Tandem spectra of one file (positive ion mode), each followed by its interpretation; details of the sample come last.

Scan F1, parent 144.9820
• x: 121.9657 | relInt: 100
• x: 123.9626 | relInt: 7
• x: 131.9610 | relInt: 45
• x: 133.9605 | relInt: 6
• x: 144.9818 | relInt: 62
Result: Reads as inorganic or metal-containing ion. RT = 7.9 min

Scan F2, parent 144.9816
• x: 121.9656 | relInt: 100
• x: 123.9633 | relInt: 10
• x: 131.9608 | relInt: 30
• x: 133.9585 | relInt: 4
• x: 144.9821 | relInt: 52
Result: Reads as inorganic or metal-containing ion. RT = 7.7 min

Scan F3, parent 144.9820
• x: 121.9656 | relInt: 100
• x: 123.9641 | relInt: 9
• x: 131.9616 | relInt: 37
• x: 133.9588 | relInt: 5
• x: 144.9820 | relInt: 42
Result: Reads as inorganic or metal-containing ion. RT = 7.8 min

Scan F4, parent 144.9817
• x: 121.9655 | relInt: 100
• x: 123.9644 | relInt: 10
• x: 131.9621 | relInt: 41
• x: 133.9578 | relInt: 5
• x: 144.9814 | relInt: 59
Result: Reads as inorganic or metal-containing ion. RT = 7.8 min

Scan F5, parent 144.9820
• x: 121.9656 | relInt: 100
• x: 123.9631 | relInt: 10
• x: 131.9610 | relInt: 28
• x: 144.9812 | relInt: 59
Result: Reads as inorganic or metal-containing ion. RT = 7.8 min

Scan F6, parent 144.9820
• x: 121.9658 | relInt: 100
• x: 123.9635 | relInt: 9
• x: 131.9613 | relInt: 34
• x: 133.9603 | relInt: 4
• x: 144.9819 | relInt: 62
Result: Reads as inorganic or metal-containing ion. RT = 7.9 min

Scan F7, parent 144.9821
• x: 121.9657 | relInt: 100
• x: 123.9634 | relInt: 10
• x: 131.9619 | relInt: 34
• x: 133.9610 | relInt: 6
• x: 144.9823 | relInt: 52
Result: Reads as inorganic or metal-containing ion. RT = 7.9 min

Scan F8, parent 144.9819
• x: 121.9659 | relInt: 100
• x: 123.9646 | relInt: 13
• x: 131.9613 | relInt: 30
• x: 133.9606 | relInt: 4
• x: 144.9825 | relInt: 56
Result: Reads as inorganic or metal-containing ion. RT = 7.9 min

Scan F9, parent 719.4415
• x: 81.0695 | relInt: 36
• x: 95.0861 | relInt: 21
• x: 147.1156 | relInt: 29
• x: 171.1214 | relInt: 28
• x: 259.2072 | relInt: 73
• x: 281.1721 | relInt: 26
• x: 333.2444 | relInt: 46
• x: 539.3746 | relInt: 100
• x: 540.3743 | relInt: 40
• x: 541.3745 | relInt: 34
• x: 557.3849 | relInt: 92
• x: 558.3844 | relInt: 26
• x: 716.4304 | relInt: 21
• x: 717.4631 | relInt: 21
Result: Mass differences fit C6H10O5 to 557.3849, C6H12O6 to 539.3746. RT = 7.8 min

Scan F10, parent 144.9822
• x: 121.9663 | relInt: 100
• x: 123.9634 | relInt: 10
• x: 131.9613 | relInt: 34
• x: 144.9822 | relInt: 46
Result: Reads as inorganic or metal-containing ion. RT = 7.9 min

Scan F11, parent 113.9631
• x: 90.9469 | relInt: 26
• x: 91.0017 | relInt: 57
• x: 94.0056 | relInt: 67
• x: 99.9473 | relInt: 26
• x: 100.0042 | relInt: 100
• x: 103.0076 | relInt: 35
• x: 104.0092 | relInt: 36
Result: Reads as inorganic or metal-containing ion. This scan alone may not settle the call. RT = 7.7 min

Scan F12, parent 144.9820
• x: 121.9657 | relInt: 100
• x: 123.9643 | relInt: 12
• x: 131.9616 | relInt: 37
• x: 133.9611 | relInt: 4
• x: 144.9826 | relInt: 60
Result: Reads as inorganic or metal-containing ion. RT = 7.9 min

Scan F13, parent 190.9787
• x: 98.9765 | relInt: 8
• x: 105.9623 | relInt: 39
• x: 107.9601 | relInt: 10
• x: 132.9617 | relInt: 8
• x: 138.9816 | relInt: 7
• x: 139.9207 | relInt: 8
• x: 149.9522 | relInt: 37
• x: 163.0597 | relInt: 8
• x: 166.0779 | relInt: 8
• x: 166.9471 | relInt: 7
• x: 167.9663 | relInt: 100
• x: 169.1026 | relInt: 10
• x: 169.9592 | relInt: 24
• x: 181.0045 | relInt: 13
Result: Reads as inorganic or metal-containing ion. RT = 7.8 min

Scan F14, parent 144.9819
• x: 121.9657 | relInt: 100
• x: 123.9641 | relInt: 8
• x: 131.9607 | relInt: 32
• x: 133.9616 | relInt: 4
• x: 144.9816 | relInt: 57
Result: Reads as inorganic or metal-containing ion. RT = 7.7 min

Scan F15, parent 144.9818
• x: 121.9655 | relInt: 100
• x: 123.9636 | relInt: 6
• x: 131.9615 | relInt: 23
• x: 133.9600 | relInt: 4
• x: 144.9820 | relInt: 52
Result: Reads as inorganic or metal-containing ion. RT = 7.7 min

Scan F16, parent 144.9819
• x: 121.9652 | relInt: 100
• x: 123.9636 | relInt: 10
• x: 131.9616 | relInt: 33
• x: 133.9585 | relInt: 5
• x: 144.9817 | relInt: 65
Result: Reads as inorganic or metal-containing ion. RT = 7.8 min

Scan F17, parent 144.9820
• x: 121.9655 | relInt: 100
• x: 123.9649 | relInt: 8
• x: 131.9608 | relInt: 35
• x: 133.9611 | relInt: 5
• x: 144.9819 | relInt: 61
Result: Reads as inorganic or metal-containing ion. RT = 7.9 min

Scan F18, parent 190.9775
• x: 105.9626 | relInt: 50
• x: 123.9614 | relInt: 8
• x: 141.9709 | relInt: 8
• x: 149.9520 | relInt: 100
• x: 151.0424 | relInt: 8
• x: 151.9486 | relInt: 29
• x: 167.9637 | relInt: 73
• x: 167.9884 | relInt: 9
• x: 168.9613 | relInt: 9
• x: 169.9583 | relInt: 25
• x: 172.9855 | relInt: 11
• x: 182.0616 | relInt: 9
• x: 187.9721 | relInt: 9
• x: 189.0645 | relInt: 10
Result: Reads as inorganic or metal-containing ion. RT = 7.9 min

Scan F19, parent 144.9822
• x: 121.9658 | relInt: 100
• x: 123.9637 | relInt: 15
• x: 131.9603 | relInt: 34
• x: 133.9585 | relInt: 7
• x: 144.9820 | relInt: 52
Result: Reads as inorganic or metal-containing ion. RT = 7.9 min

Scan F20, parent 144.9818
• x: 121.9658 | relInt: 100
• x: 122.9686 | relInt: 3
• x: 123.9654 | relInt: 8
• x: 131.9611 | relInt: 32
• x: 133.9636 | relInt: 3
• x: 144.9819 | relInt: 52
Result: Reads as inorganic or metal-containing ion. RT = 8.0 min

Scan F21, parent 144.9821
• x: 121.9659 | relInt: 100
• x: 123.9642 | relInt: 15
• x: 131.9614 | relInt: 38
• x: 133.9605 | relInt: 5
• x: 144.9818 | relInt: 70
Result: Reads as inorganic or metal-containing ion. RT = 7.9 min

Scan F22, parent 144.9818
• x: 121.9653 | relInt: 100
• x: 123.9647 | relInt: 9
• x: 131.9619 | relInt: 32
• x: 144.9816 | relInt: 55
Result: Reads as inorganic or metal-containing ion. RT = 7.7 min

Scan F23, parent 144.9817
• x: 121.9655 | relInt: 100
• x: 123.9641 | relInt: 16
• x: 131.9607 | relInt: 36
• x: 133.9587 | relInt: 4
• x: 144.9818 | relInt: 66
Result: Reads as inorganic or metal-containing ion. RT = 7.7 min

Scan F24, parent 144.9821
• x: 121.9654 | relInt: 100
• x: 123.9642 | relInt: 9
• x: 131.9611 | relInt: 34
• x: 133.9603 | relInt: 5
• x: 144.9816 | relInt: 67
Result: Reads as inorganic or metal-containing ion. RT = 7.8 min

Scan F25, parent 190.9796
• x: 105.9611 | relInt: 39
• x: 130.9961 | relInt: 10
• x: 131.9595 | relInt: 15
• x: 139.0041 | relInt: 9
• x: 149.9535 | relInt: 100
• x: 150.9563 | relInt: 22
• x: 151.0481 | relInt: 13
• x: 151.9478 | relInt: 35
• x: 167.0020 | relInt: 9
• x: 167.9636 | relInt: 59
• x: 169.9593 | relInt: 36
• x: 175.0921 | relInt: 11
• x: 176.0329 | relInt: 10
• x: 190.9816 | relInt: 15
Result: Reads as inorganic or metal-containing ion. RT = 7.9 min

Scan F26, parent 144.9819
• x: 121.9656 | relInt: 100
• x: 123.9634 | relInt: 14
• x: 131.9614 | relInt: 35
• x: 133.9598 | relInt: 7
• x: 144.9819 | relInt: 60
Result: Reads as inorganic or metal-containing ion. RT = 7.8 min

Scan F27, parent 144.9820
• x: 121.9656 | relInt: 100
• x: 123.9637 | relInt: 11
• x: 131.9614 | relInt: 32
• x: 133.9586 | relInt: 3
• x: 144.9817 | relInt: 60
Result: Reads as inorganic or metal-containing ion. RT = 7.7 min

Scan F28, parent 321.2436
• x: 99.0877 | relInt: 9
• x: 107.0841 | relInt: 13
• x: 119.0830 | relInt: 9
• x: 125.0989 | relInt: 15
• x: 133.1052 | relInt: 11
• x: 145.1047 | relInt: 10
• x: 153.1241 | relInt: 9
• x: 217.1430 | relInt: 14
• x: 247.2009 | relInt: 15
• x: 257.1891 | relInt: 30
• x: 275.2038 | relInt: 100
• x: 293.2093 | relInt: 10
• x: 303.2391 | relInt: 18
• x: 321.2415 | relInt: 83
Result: Best ion formula, uncertain: C20H33O3+. Much of the strong signal is not assigned to this ion. RT = 7.7 min

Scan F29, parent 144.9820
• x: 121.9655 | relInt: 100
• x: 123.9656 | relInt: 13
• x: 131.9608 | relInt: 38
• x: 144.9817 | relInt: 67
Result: Reads as inorganic or metal-containing ion. RT = 7.8 min

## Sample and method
Organism or sample type: Citrus sinensis
Mass spectrometer: maXis 4G
Extract: ethanol
Material: leaf
Strain: Valencia orange
Dataset: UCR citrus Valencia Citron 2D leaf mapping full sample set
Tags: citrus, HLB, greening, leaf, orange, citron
